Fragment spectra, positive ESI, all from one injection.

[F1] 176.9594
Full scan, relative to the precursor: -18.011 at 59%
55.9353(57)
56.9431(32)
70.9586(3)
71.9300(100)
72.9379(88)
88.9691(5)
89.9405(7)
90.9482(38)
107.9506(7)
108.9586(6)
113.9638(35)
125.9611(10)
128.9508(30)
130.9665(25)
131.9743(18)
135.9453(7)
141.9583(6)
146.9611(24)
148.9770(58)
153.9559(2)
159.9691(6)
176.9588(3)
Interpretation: Reads as inorganic or metal-containing ion. tR 2.0 min. CE 60.

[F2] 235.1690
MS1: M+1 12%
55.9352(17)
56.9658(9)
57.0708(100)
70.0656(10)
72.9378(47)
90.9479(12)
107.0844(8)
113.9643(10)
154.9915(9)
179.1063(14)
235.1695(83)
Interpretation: Neutral losses: C4H8 to 179.1063. Fragments with one fitting formula: 70.0656 C4H8N+. tR 2.0 min. CE 60.

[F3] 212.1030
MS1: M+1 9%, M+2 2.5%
54.0348(2)
67.0425(5)
68.0503(20) C4H6N+
72.9379(6)
81.0454(6) C4H5N2+ (piece *c1cncn1C)
82.0657(5) C5H8N+
83.0613(5) C4H7N2+ (piece *c1cncn1C)
90.9482(2)
95.0609(35) C5H7N2+ (piece *Cc1cncn1C)
96.0688(55)
97.0766(6) C5H9N2+ (piece *Cc1cncn1C)
107.0607(7) C6H7N2+
109.0764(100) C6H9N2+
113.9639(3)
124.0870(6) C6H10N3+ loss of C3H4O3
126.1028(6) C6H12N3+ loss of C3H2O3
135.0556(4)
153.0659(11) C7H9N2O2+ (piece *C(Cc1cncn1C)C(=O)O)
166.0976(3)
168.1128(6)
170.0923(7) C7H12N3O2+ loss of C2H2O
188.9246(4)
194.0928(2)
212.1029(34) C9H14N3O3+ precursor
Interpretation: Likely N-Acetyl-3-methylhistidine, CC(=O)NC(Cc1cncn1C)C(=O)O (C9H13N3O3, [M+H]+). Likely class: Carboxylic acids and derivatives. tR 2.2 min. CE 60.
Candidates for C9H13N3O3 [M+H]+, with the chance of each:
78% N-Acetyl-3-methylhistidine, CC(=O)NC(Cc1cncn1C)C(=O)O
3% N-Acetyl-1-methyl-histidine, CC(=O)NC(Cc1cn(C)cn1)C(=O)O
19% other

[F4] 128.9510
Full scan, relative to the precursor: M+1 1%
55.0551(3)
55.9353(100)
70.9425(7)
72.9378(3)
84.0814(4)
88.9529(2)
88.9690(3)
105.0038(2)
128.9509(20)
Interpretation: Reads as inorganic or metal-containing ion. tR 2.0 min. CE 60.

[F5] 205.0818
50.9023(3)
53.0394(6) C4H5+
55.0187(18) C3H3O+
55.9352(14)
56.0503(4) C3H6N+
56.9432(2)
57.0708(15) C4H9+
65.0394(49) C5H5+
68.0502(14) C4H6N+
69.0342(12) C4H5O+
70.0658(25) C4H8N+
71.0499(19) C4H7O+
72.9379(16)
80.0503(22) C5H6N+
81.0342(4) C5H5O+
83.0497(3)
84.0450(4) C4H6NO+
90.9483(6)
93.0339(4)
98.0605(28) C5H8NO+
99.0193(11) C3H3N2O2+
99.0444(5) C5H7O2+
111.0445(11) C6H7O2+ loss of CH6N2O3
117.0549(4)
121.0284(30)
121.0400(6) C6H5N2O+ loss of CH8O4
122.9836(2)
149.0233(100)
169.0607(11) C7H9N2O3+ loss of 2 H2O
Interpretation: Tentative composition C7H13N2O5+. The call may need more than this one scan. tR 2.1 min. CE 60.
Candidates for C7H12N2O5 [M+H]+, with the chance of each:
49% Glutamylglycine, NC(CCC(=O)NCC(=O)O)C(=O)O
51% other

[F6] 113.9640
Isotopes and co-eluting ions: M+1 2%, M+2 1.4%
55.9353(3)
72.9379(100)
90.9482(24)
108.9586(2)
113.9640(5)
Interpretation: Probably not a sample metabolite as such: iron adduct ion, FeC2H4NO+. tR 2.0 min. CE 60.

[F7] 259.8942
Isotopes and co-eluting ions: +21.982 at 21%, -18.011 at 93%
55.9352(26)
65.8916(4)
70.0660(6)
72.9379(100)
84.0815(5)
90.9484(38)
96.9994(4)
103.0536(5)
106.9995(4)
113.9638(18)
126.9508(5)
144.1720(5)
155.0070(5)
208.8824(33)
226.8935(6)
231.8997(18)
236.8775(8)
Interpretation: Reads as inorganic or metal-containing ion. tR 2.0 min. CE 60.

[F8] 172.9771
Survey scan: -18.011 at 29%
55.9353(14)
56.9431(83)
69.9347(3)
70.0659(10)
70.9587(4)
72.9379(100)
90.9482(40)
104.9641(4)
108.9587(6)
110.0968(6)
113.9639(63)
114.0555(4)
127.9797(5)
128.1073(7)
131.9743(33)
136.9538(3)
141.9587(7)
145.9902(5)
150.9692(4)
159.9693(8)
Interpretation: Reads as inorganic or metal-containing ion. tR 2.0 min. CE 60.

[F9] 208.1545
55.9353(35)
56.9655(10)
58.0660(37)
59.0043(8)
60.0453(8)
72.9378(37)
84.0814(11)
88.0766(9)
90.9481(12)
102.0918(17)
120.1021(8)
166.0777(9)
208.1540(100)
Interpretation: Ion formula C9H22NO4+; adduct and structure open. The spectrum may be mixed. tR 2.0 min. CE 60.

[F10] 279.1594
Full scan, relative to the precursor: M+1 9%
55.9353(16)
56.9654(3)
57.9356(26)
65.0394(18) C5H5+
72.9378(8)
84.0812(6)
121.0288(19) C7H5O2+
149.0234(100) C8H5O3+
199.9770(4)
213.8857(4)
Interpretation: [M+H]+ of C16H22O4; a weak lead is Dibutyl phthalate, CCCCOC(=O)c1ccccc1C(=O)OCCCC or something close to it. Likely class: Benzene and substituted derivatives. tR 2.1 min. CE 60.
Candidates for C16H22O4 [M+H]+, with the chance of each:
48% Dibutyl phthalate, CCCCOC(=O)c1ccccc1C(=O)OCCCC
11% Diisobutyl phthalate, CC(C)COC(=O)c1ccccc1C(=O)OCC(C)C
5% 2-Methyl butyl propyl phthalate, CCCOC(=O)c1ccccc1C(=O)OCC(C)CC
4% Octyl hydrogen phthalate, CCCCCCCCOC(=O)c1ccccc1C(=O)O
3% Butyl isobutyl phthalate, CCCCOC(=O)c1ccccc1C(=O)OCC(C)C
29% other

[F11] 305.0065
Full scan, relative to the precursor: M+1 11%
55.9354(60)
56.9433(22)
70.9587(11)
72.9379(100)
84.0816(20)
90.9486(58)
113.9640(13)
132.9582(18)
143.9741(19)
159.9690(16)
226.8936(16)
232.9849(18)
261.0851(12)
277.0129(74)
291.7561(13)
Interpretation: Reads as inorganic or metal-containing ion. tR 2.1 min. CE 60.

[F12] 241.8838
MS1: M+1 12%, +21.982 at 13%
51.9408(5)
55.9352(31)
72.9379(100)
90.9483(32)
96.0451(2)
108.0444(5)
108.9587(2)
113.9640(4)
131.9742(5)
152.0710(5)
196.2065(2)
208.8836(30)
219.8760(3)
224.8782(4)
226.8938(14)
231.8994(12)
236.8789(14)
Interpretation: Reads as inorganic or metal-containing ion. tR 2.0 min. CE 60.

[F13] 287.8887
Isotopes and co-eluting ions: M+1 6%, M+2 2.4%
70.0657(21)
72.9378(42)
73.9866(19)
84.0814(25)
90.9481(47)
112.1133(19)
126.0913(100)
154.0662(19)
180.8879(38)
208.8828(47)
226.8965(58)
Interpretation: Fragments with one fitting formula: 84.0814 C5H10N+, 70.0657 C4H8N+. tR 2.2 min. CE 60.

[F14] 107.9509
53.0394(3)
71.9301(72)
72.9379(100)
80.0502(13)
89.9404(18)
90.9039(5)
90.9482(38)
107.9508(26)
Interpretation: Reads as inorganic or metal-containing ion. tR 2.2 min. CE 60.

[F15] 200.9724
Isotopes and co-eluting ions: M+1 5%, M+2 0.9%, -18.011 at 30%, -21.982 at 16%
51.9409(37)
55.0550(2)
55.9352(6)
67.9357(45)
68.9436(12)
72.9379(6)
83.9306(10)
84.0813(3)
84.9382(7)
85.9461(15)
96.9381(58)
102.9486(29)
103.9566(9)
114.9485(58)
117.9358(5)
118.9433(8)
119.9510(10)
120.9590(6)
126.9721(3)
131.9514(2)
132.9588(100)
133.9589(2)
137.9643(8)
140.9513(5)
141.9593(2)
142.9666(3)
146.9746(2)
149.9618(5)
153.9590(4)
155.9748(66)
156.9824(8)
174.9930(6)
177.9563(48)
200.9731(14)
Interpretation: Reads as inorganic or metal-containing ion. tR 2.0 min. CE 60.

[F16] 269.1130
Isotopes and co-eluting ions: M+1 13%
56.0502(7) C3H6N+
67.0550(3)
84.0814(100) C5H10N+
96.0452(2)
130.0861(15) C6H12NO2+
Interpretation: Ion C12H17N2O5+, likely [M+H]+ of C12H16N2O5; structure open. Likely class: Carboxylic acids and derivatives. tR 2.1 min. CE 60.
Candidates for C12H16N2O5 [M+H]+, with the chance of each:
25% NC(CCCCn1cc(C(=O)O)ccc1=O)C(=O)O
3% NC(CCCCn1c(C(=O)O)cccc1=O)C(=O)O (in silico)
72% other

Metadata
Source: Rattus norvegicus
Acquired on: Thermo Q Exactive Orbitrap
Health: CCl4-induced liver fibrosis
Treatment: Rhododendron molle extract
Time: 2 weeks
Dose: 0.315 g/kg body weight
Material: feces
Sample: sample source: RM
Study: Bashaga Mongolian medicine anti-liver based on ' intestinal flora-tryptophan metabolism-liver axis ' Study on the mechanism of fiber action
